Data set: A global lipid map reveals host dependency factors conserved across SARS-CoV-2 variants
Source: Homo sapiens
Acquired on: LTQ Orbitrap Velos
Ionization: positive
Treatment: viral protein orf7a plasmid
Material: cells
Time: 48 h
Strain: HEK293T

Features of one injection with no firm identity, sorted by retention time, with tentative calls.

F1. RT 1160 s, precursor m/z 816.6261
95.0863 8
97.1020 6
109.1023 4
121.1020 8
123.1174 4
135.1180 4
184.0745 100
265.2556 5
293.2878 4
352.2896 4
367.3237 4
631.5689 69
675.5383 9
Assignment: By mass alone: 121.1020 C9H13+, 97.1020 C7H13+, 95.0863 C7H11+.

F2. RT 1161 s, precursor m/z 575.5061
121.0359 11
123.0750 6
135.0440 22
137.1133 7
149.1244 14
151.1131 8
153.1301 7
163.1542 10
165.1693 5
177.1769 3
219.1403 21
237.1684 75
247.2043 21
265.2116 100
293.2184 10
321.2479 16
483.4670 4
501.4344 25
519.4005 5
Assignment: Ion formula probably C37H67O4+. Much of the strong signal is not assigned to this ion.

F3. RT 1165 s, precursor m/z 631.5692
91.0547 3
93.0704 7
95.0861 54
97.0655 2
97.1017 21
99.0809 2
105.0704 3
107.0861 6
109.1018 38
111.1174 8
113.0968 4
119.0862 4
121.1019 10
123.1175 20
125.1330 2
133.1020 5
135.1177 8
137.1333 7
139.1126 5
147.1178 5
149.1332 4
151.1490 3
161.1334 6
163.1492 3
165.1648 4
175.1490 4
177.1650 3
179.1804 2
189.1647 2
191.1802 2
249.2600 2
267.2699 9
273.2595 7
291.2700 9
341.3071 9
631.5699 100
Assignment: Ion C41H75O4+, likely [M+H-H2O]+ of C41H76O5; structure open. Class: Glycerolipids. Estimated probability 0.90.

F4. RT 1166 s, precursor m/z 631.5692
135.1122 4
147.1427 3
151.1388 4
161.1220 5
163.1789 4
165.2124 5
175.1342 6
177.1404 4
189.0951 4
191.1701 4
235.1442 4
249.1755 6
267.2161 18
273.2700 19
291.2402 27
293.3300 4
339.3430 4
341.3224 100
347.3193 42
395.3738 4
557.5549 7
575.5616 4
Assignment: Ion formula probably C41H75O4+. Much of the strong signal is not assigned to this ion.

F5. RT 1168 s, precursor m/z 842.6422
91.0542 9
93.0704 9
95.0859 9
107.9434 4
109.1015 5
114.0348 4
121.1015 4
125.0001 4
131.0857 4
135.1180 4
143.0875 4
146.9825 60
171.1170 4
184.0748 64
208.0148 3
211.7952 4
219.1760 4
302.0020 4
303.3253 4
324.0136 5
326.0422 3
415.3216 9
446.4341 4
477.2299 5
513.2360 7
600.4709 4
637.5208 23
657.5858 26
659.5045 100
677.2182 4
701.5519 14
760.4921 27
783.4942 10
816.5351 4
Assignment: By mass alone: 95.0859 C7H11+, 93.0704 C7H9+, 91.0542 C7H7+.

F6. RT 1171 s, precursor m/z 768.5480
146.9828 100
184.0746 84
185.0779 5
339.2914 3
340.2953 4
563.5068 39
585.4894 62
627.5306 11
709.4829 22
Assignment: The ion is C43H77NO8P+. Class: Glycerophospholipids. What was isolated is the M+2 isotope of that ion. Estimated probability 0.90.

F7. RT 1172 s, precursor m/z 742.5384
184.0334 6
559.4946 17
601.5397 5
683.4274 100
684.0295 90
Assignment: Ion formula probably C39H78NNaO8P+. This scan alone may not settle the call. Much of the strong signal is not assigned to this ion.

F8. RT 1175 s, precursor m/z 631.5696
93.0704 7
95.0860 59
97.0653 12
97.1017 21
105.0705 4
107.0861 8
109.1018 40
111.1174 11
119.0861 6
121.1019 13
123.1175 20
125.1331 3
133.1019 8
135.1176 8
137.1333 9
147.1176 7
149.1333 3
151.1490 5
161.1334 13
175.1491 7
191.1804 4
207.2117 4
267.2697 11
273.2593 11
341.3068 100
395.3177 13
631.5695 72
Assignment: Ion C41H75O4+, likely [M+H-H2O]+ of C41H76O5; structure open. Class: Glycerolipids. Estimated probability 0.91.

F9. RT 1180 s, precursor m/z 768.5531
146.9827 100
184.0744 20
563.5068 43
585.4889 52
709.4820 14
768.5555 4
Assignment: Ion C41H80NNaO8P+, likely [M+Na]+ of C41H80NO8P; structure open. Class: Glycerophospholipids. Estimated probability 0.74.

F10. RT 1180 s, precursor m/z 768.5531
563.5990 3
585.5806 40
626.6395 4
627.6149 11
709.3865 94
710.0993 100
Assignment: Ion formula probably C41H80NNaO8P+. This scan alone may not settle the call. Much of the strong signal is not assigned to this ion.

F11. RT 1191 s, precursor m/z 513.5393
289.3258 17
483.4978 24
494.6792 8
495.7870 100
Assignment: Likely inorganic or metal-containing ion. This scan alone may not settle the call. Estimated probability 0.78.

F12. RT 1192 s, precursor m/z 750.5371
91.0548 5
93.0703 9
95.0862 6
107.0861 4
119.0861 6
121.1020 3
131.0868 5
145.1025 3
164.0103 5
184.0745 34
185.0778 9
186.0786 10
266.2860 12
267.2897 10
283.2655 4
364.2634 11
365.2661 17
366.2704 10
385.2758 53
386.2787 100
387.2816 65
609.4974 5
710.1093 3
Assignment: By mass alone: 119.0861 C9H11+, 95.0862 C7H11+, 93.0703 C7H9+.

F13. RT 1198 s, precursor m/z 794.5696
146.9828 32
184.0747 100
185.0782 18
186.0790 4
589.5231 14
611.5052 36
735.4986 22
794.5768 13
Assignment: Ion formula probably C43H82NNaO8P+. Class: Glycerophospholipids. Estimated probability 0.67.

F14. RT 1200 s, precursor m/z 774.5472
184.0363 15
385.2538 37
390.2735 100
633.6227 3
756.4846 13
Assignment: Ion formula probably C45H77NO7P+. This scan alone may not settle the call.

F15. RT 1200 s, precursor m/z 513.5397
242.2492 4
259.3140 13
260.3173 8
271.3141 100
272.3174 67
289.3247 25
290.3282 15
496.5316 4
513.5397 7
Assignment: Likely inorganic or metal-containing ion. This scan alone may not settle the call. Estimated probability 0.78.

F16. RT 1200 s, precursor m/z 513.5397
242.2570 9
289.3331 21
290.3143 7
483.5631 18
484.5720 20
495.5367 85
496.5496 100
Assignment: Likely inorganic or metal-containing ion. This scan alone may not settle the call. Estimated probability 0.77.
